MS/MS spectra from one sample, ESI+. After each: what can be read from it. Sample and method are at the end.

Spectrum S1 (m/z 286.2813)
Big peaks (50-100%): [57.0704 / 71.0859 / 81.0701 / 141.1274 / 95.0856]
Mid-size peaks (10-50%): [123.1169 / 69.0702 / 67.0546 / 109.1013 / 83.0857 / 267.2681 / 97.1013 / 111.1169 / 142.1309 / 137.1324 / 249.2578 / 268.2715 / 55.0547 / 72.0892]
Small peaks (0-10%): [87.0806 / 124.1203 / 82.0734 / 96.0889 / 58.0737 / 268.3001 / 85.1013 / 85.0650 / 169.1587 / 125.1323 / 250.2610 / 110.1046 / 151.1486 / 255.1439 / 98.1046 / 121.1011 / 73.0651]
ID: Low-mass fragments fit 85.1013 C6H13+, 83.0857 C6H11+, 81.0701 C6H9+, 71.0859 C5H11+, 69.0702 C5H9+, 67.0546 C5H7+, 57.0704 C4H9+, 55.0547 C4H7+. No confident formula. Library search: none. Elutes at 5.6 min.

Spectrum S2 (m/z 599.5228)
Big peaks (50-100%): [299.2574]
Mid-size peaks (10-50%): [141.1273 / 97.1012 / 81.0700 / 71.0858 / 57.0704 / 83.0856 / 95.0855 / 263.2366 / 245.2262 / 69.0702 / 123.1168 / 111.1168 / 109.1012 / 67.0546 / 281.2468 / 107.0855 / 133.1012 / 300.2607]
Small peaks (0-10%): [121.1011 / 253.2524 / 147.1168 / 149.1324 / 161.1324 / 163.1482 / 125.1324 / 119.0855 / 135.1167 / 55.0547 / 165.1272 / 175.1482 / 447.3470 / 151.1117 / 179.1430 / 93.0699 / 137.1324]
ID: Ranked ion formulas (unconfirmed): C36H71O6+ (score 0.74, explains 97%). Top candidate: [M+H]+ of C36H70O6. If C36H71O6+: fragment formulas: 299.2574 C18H35O3+, 281.2468 C18H33O2+, 263.2366 C18H31O+, 253.2524 C17H33O+, 245.2262 C18H29+, 179.1430 C12H19O+, 175.1482 C13H19+, 165.1272 C11H17O+, 163.1482 C12H19+, 161.1324 C12H17+, 151.1117 C10H15O+, 149.1324 C11H17+, 147.1168 C11H15+, 141.1273 C9H17O+, 137.1324 C10H17+, 135.1167 C10H15+, 133.1012 C10H13+, 125.1324 C9H17+, 123.1168 C9H15+, 119.0855 C9H11+, 111.1168 C8H15+, 109.1012 C8H13+, 107.0855 C8H11+, 97.1012 C7H13+, 95.0855 C7H11+, 93.0699 C7H9+, 83.0856 C6H11+, 81.0700 C6H9+, 71.0858 C5H11+, 69.0702 C5H9+, 67.0546 C5H7+, 57.0704 C4H9+, 55.0547 C4H7+. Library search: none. Elutes at 5.5 min.

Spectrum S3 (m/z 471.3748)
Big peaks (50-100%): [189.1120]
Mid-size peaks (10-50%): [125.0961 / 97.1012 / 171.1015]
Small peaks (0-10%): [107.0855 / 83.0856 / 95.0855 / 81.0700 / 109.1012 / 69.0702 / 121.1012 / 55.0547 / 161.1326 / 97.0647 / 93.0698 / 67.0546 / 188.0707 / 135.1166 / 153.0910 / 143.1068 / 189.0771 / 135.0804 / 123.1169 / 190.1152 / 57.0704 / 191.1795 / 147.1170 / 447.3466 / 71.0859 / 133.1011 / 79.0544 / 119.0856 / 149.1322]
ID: Low-mass fragments fit 109.1012 C8H13+, 107.0855 C8H11+, 97.1012 C7H13+, 95.0855 C7H11+, 83.0856 C6H11+, 81.0700 C6H9+, 69.0702 C5H9+. No confident formula. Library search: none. Elutes at 5.7 min.

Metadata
Organism: Homo sapiens
MS platform: Q Exactive
Clinical group: healthy
Extract: ethanol-water (9:1)
Material: feces
Method: C18 positive ESI, Q Exactive
Title: Amerindians UrbanizationGradient
Keywords: feces, urine, skin, urban
MassIVE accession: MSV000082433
